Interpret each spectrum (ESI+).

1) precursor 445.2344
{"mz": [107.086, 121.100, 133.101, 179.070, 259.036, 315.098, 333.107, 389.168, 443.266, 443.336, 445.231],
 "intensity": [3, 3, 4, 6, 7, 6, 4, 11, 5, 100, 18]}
Tentative composition C20H39NaO7P+. Much of the strong signal is not assigned to this ion. Retention time: 583 s.

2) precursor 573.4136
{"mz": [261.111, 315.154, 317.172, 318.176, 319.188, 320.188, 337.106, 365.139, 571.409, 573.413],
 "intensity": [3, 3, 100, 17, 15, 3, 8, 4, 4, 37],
 "assignment": ["", "", "C17H26NaO4+", "", "C17H28NaO4+", "", "", "", "", ""]}
Ion C33H58NaO6+, likely [M+Na]+ of C33H58O6; structure open. Retention time: 583 s.

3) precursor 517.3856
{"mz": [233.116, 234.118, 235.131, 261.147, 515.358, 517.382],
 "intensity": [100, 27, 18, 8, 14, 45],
 "assignment": ["", "", "C12H20NaO3+", "", "", "C30H54NaO5+ precursor"]}
Ion C30H54NaO5+, likely [M+Na]+ of C30H54O5; structure open. Retention time: 585 s.

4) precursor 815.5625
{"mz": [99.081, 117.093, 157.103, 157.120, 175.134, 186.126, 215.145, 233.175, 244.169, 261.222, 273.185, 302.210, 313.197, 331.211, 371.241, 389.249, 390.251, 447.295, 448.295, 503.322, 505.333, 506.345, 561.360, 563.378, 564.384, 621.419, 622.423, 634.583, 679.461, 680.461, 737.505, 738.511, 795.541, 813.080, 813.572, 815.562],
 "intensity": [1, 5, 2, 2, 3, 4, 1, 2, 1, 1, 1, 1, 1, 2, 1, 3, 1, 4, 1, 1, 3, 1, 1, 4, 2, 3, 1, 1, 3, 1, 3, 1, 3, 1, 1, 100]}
Tentative composition C46H81NaO8P+. This ion alone may not settle the call. Retention time: 588 s.

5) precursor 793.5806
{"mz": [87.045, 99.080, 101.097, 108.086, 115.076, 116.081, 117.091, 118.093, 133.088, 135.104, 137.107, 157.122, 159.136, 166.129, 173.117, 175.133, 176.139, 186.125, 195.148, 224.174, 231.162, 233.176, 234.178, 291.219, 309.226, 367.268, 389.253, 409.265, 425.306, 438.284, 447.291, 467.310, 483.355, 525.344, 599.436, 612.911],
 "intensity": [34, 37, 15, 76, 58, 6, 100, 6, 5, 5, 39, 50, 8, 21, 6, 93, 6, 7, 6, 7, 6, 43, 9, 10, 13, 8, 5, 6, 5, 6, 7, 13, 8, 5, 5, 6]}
Small ions: 101.097 C6H13O+, 87.045 C4H7O2+. No formula scored well. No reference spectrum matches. Retention time: 590 s.

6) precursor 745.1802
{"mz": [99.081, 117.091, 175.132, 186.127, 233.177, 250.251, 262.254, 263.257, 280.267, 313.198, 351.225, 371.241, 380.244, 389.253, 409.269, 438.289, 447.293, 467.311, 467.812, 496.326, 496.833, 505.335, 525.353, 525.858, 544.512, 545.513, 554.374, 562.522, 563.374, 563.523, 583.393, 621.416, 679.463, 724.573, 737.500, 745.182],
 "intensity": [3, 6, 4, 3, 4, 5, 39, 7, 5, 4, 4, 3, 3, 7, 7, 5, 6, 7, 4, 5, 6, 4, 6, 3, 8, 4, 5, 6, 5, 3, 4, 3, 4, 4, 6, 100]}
Small ions: 99.081 C6H11O+. No formula scored well. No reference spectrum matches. Retention time: 599 s.

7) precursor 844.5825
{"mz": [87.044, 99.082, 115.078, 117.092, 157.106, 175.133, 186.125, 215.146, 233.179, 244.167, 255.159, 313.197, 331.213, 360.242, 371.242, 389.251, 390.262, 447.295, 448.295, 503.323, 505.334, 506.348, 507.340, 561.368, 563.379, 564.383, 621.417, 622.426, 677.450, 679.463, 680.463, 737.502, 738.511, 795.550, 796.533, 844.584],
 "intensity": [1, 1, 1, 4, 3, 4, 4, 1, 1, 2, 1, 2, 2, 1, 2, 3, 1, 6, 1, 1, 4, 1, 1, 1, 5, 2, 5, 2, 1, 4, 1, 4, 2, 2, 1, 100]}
Small ions: 99.082 C6H11O+, 87.044 C4H7O2+. No formula scored well. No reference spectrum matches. Retention time: 601 s.

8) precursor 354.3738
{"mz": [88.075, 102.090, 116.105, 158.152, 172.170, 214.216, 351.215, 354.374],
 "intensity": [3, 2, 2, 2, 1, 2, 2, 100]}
Ion formula C23H48NO+; adduct and structure open. This scan alone may not settle the call. Retention time: 604 s.

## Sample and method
Organism: Homo sapiens
Acquired on: maXis
Preparation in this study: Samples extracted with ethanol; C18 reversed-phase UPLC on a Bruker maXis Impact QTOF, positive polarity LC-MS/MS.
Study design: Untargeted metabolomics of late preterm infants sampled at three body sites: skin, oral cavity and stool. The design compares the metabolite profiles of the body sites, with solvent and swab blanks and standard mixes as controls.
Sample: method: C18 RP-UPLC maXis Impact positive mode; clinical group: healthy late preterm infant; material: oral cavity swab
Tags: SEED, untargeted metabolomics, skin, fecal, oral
